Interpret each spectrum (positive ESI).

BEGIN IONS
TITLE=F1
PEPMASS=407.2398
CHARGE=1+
371.2183 5 C18H31N2O6+
360.1923 8
353.2076 7 C18H29N2O5+
323.1968 39 C17H27N2O4+
300.0532 24
293.1136 7
288.2008 7
287.1967 81 C14H27N2O4+
282.0427 25
269.1863 7 C14H25N2O3+
256.0633 10
249.1596 6
249.1236 15
247.1441 11
245.1862 24 C12H25N2O3+
241.1913 16 C13H25N2O2+
241.1182 7
233.1651 12
224.9959 10
214.1272 5
214.0163 11
213.1236 31 C10H17N2O3+
210.1124 5 C11H16NO3+
201.9799 14
199.1807 9 C11H23N2O+
197.1285 7 C10H17N2O2+
185.1285 6 C9H17N2O2+
183.9694 16
174.1126 8 C8H16NO3+
169.1339 6 C9H17N2O+
166.0865 19 C9H12NO2+
156.1022 7 C8H14NO2+
136.0759 9
132.1020 8 C6H14NO2+
128.1071 100 C7H14NO+
120.0809 36
END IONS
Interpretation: Ion C18H35N2O8+, likely [M+H]+ of C18H34N2O8; structure open. (p = 0.80). Observed at 3.2 min.

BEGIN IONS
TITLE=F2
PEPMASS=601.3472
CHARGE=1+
565.3228 28 C28H45N4O8+
548.3165 14
547.3129 77 C28H43N4O7+
529.3045 18 C28H41N4O6+
518.3056 16
517.3023 73
452.2485 17 C20H38NO10+
357.1773 39
339.1668 100 C15H23N4O5+
339.1197 27 C15H19N2O7+
337.1757 17 C17H25N2O5+
326.2078 61 C16H28N3O4+
319.1654 35 C17H23N2O4+
309.1805 32 C16H25N2O4+
291.1704 66 C16H23N2O3+
289.1553 33 C16H21N2O3+
281.1136 33 C13H17N2O5+
270.1454 24 C12H20N3O4+
261.1600 51 C15H21N2O2+
258.1329 23
257.1286 76 C15H17N2O2+
242.0661 31 C10H12NO6+
230.1381 31 C11H20NO4+
229.1550 95 C11H21N2O3+
229.1338 48 C14H17N2O+
213.1232 14 C10H17N2O3+
211.1443 13 C11H19N2O2+
201.1387 74 C13H17N2+
201.1234 14 C9H17N2O3+
195.1129 31 C10H15N2O2+
194.1179 17 C11H16NO2+
136.0757 23
132.0807 20 C9H10N+
129.1024 33
120.0809 23
110.0714 23 C5H8N3+
END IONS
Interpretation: Tentative composition C28H49N4O10+. A better scan would help confirm this. (p = 0.75). Observed at 3.4 min.

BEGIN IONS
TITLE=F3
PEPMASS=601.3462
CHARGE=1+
565.3239 42 C28H45N4O8+
548.3159 16
547.3131 78 C28H43N4O7+
529.3024 8
518.3057 17
517.3024 100
452.2399 9 C22H34N3O7+
355.1856 7 C17H27N2O6+
352.1866 8 C17H26N3O5+
337.1761 27 C17H25N2O5+
327.2111 7
327.1916 11 C16H27N2O5+
326.2078 68 C16H28N3O4+
319.1656 27 C17H23N2O4+
310.1858 7
309.1812 68 C16H25N2O4+
291.1705 71 C16H23N2O3+
289.1550 34 C16H21N2O3+
264.1433 7
263.1394 29 C14H19N2O3+
261.1600 57 C15H21N2O2+
258.1228 7
248.1496 14 C11H22NO5+
244.1657 12 C11H22N3O3+
230.1391 30 C11H20NO4+
229.1550 29 C11H21N2O3+
212.1282 8 C11H18NO3+
211.1444 9 C11H19N2O2+
209.1286 15 C11H17N2O2+
194.1178 14 C11H16NO2+
183.1494 7 C10H19N2O+
164.1072 7 C10H14NO+
153.1389 6 C9H17N2+
136.0759 11
129.1022 10
120.0809 6
END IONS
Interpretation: Ion C28H49N4O10+, likely [M+H]+ of C28H48N4O10; structure open. (p = 0.72). Observed at 3.2 min.

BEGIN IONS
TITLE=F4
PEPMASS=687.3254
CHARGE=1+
625.2986 8
389.1713 9 C20H25N2O6+
379.1867 13 C19H27N2O6+
371.1606 26 C20H23N2O5+
361.1764 26 C19H25N2O5+
353.1502 7 C20H21N2O4+
344.1693 7
343.1657 51 C19H23N2O4+
342.1534 6
341.1501 38 C19H21N2O4+
325.1549 4 C19H21N2O3+
315.1705 11 C18H23N2O3+
313.1550 57 C18H21N2O3+
280.1184 4 C14H18NO5+
264.1427 8
263.1393 100 C14H19N2O3+
234.1338 7 C10H20NO5+
216.1235 15 C10H18NO4+
136.0760 4
129.1024 5
110.0716 4 C5H8N3+
END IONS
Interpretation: Ion C34H47N4O11+, likely [M+H]+ of C34H46N4O11; structure open. Likely class: Carboxylic acids and derivatives. (p = 0.87). Observed at 3.2 min.

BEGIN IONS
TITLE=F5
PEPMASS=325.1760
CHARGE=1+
325.1765 100 precursor
297.1081 15
281.1259 5
280.1185 15 C14H18NO5+
279.1709 4 C15H23N2O3+
279.1345 3 C14H19N2O4+
279.0957 10
279.0802 9
263.1115 5
262.1078 55 C14H16NO4+
261.0423 4
244.0971 19 C14H14NO3+
234.1129 13 C13H16NO3+
229.1552 9 C11H21N2O3+
217.1055 3
216.1022 47 C13H14NO2+
213.0956 3
212.0919 49 C10H14NO4+
211.0352 37 C8H7N2O5+
210.1364 4
194.0815 8 C10H12NO3+
184.0970 29 C9H14NO3+
178.0478 5
167.0900 5
166.0864 70 C9H12NO2+
162.0528 9
160.0373 3
154.0739 5
138.0914 26 C8H12NO+
132.1020 5 C6H14NO2+
120.0809 48
115.0392 3 C5H7O3+
107.0492 3 C7H7O+
END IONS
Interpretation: Tentative composition C16H25N2O5+. (p = 0.76). Observed at 3.3 min.

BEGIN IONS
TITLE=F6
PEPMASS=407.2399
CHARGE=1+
371.2183 13 C18H31N2O6+
361.1388 4
353.2076 11 C18H29N2O5+
324.2005 6
323.1969 65 C17H27N2O4+
288.2004 8
287.1968 76 C14H27N2O4+
286.1075 7
277.1186 4
269.1862 5 C14H25N2O3+
249.1237 10
245.1863 26 C12H25N2O3+
242.1181 4
241.1913 13 C13H25N2O2+
233.1651 7
230.1391 5 C11H20NO4+
215.1394 4 C10H19N2O3+
210.1127 10 C11H16NO3+
199.1807 4 C11H23N2O+
174.1127 6 C8H16NO3+
166.0865 8 C9H12NO2+
164.1072 5 C10H14NO+
136.0758 6
132.1021 6 C6H14NO2+
129.1025 4
128.1071 100 C7H14NO+
120.0809 31
END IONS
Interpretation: Ion C18H35N2O8+, likely [M+H]+ of C18H34N2O8; structure open. (p = 0.86). Observed at 3.1 min.

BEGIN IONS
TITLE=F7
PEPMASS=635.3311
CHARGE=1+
617.3191 4 C31H45N4O9+
600.3113 22
599.3082 100 C31H43N4O8+
473.2765 15 C25H37N4O5+
232.1182 15 C10H18NO5+
214.1075 7 C10H16NO4+
211.1443 4 C11H19N2O2+
196.0970 4 C10H14NO3+
END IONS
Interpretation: Tentative composition C31H47N4O10+. (p = 0.67). Observed at 3.2 min.

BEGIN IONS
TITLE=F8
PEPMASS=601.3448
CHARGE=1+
565.3239 24 C28H45N4O8+
548.3169 12
547.3130 79 C28H43N4O7+
529.3021 8
518.3060 15
517.3025 100
452.2400 6 C22H34N3O7+
339.1189 8 C15H19N2O7+
337.1762 23 C17H25N2O5+
327.1917 7 C16H27N2O5+
326.2078 60 C16H28N3O4+
319.1655 30 C17H23N2O4+
309.1812 49 C16H25N2O4+
291.1706 69 C16H23N2O3+
289.1550 33 C16H21N2O3+
281.1143 7 C13H17N2O5+
261.1600 50 C15H21N2O2+
258.1328 6
257.1285 14 C15H17N2O2+
248.1499 11 C11H22NO5+
230.1388 27 C11H20NO4+
229.1550 47 C11H21N2O3+
229.1349 8
212.1282 9 C11H18NO3+
211.1445 8 C11H19N2O2+
201.1386 17 C13H17N2+
201.1239 7 C9H17N2O3+
194.1179 16 C11H16NO2+
183.1496 6 C10H19N2O+
166.0865 6 C9H12NO2+
164.1071 8 C10H14NO+
136.0758 11
129.1024 13
120.0809 10
116.0707 7 C5H10NO2+
110.0714 8 C5H8N3+
END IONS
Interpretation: Ion C28H49N4O10+, likely [M+H]+ of C28H48N4O10; structure open. (p = 0.71). Observed at 3.4 min.

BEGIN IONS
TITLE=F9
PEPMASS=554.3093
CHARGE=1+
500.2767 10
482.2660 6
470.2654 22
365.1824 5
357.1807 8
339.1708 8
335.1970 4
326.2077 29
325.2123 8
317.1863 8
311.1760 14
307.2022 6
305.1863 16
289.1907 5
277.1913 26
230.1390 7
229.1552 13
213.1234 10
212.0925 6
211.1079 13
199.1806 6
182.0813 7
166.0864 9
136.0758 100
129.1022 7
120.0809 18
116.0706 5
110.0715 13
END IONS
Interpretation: Small ions: 110.0715 C5H8N3+. Formula: undetermined. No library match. Observed at 3.4 min.

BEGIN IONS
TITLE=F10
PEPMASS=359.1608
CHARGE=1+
359.1606 100 precursor
341.2075 10
315.1707 4 C18H23N2O3+
313.1554 6 C18H21N2O3+
313.0826 5
297.0868 4 C16H13N2O4+
245.1863 4
243.1130 4 C14H15N2O2+
240.0660 7 C14H10NO3+
229.1550 15
227.1393 4 C11H19N2O3+
226.1078 11 C11H16NO4+
225.1239 5 C11H17N2O3+
216.1021 4 C13H14NO2+
214.1075 6 C10H16NO4+
212.0919 17 C10H14NO4+
201.1235 8 C9H17N2O3+
199.1805 12
199.1076 5 C9H15N2O3+
197.1286 20 C10H17N2O2+
196.0972 7 C10H14NO3+
194.0813 7 C10H12NO3+
184.0971 22 C9H14NO3+
182.1176 17 C10H16NO2+
170.0602 8 C11H8NO+
168.1023 4 C9H14NO2+
166.0866 29 C9H12NO2+
144.0808 7 C10H10N+
138.0915 40 C8H12NO+
132.1021 20 C6H14NO2+
130.0652 5 C9H8N+
129.1022 6
128.1072 8 C7H14NO+
120.0809 23
118.0863 49 C5H12NO2+
114.0550 8 C5H8NO2+
END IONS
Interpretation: Tentative composition C19H23N2O5+. (p = 0.67). Observed at 3.4 min.

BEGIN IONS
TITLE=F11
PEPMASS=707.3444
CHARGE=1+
522.2627 5 C26H40N3O6S+
495.2284 4
422.1747 7 C20H28N3O5S+
360.1920 8
348.1592 42
296.1692 5
295.1122 8
269.1616 4 C12H21N4O3+
267.1163 12
245.1285 9 C14H17N2O2+
229.1548 6 C11H21N2O3+
228.1061 6
227.1030 16 C10H15N2O4+
217.1337 5 C13H17N2O+
214.1268 4
213.1236 100 C10H17N2O3+
201.1234 6 C9H17N2O3+
199.1078 4 C9H15N2O3+
136.0759 7
129.1021 10
120.0810 9
120.0478 4 C4H10NOS+
116.0709 12 C5H10NO2+
110.0714 10 C5H8N3+
END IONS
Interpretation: Ion C33H51N6O9S+, likely [M+H]+ of C33H50N6O9S; structure open. (p = 0.86). Observed at 3.4 min.
Possible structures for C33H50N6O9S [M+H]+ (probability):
- CC(C)C(NC(=O)C(N)C(C)O)C(=O)NC(CCS(C)=O)C(=O)NC(Cc1ccccc1)C(=O)N1CCCC1C(=O)N1CCCC1C(=O)O (in silico): 11%
- something else: 89%

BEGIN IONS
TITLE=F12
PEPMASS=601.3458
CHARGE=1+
583.3337 6 C28H47N4O9+
566.3272 9
565.3239 38 C28H45N4O8+
548.3159 15
547.3130 79 C28H43N4O7+
529.3033 8
518.3056 17
517.3024 100
488.2865 10 C24H42NO9+
452.2400 8 C22H34N3O7+
439.2922 6 C22H39N4O5+
355.1861 6 C17H27N2O6+
352.1867 8 C17H26N3O5+
337.1764 24 C17H25N2O5+
327.2108 6
327.1917 8 C16H27N2O5+
326.2078 72 C16H28N3O4+
319.1656 29 C17H23N2O4+
309.1812 68 C16H25N2O4+
292.1744 6
291.1706 71 C16H23N2O3+
289.1549 35 C16H21N2O3+
261.1601 53 C15H21N2O2+
248.1494 16 C11H22NO5+
244.1659 17 C11H22N3O3+
230.1390 28 C11H20NO4+
229.1550 26 C11H21N2O3+
212.1283 9 C11H18NO3+
212.0922 7 C10H14NO4+
211.1444 9 C11H19N2O2+
194.1177 14 C11H16NO2+
183.1494 6 C10H19N2O+
164.1072 6 C10H14NO+
129.1023 12
126.0549 7 C6H8NO2+
120.0809 6
END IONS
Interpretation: Ion C28H49N4O10+, likely [M+H]+ of C28H48N4O10; structure open. (p = 0.72). Observed at 3.1 min.

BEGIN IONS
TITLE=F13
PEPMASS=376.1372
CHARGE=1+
376.1371 100 precursor
360.1643 2
359.1606 20
313.1186 3
311.1604 3
279.1705 8
263.1087 4
262.1053 54 C12H17NNaO4+
245.1287 10
229.1550 11
229.0686 13 C8H14NaO6+
226.1078 4 C11H16NO4+
217.1338 25
212.0920 4 C10H14NO4+
211.1444 6
211.1082 2
184.0970 3 C9H14NO3+
183.1494 22
183.1130 19
167.0898 2
166.0865 43 C9H12NO2+
142.0864 3 C7H12NO2+
140.0707 5 C7H10NO2+
132.1021 3 C6H14NO2+
130.0652 3 C9H8N+
120.0809 47
112.0758 3 C6H10NO+
END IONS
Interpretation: Ion C17H23NNaO7+, likely [M+Na]+ of C17H23NO7; structure open. Likely class: Carboxylic acids and derivatives. A better scan would help confirm this. (p = 0.82). Observed at 3.2 min.

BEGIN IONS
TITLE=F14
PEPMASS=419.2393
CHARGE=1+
327.1917 6 C16H27N2O5+
302.1600 5 C14H24NO6+
288.1444 7 C13H22NO6+
281.1862 4 C15H25N2O3+
274.1651 4 C13H24NO5+
260.1495 5 C12H22NO5+
256.1545 16 C13H22NO4+
242.1389 35 C12H20NO4+
190.0791 5
189.0759 100 C8H13O5+
182.1177 9 C10H16NO2+
168.1021 13 C9H14NO2+
115.0390 5 C5H7O3+
END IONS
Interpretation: Tentative composition C19H35N2O8+. (p = 0.65). Observed at 3.3 min.

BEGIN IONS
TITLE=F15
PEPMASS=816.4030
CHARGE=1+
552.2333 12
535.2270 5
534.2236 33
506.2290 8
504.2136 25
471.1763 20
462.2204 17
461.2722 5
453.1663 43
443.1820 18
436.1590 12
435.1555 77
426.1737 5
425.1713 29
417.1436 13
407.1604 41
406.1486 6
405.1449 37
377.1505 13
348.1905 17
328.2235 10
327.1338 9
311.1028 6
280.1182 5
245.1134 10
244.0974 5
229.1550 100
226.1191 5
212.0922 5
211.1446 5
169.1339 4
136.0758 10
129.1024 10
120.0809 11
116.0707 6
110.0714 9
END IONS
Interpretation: Small ions: 116.0707 C5H10NO2+, 110.0714 C5H8N3+. Formula: undetermined. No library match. Observed at 3.4 min.

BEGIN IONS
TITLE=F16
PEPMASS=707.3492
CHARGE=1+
366.1721 10
365.1689 100 C16H26N2NaO6+
251.1370 40 C11H20N2NaO3+
213.1236 5 C10H17N2O3+
END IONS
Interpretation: Tentative composition C32H52N4NaO12+. (p = 0.87). Observed at 3.1 min.

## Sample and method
Source: Filimonas sp. YR581
MS platform: Q Exactive
Preparation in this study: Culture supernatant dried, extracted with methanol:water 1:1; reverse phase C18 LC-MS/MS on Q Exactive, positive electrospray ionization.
Extract: methanol-water (1:1)
Material: culture supernatant
Medium: R2A
Strain: Filimonas sp. YR581
Method: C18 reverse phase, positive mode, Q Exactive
Project: Populus trees 153 microbial isolates
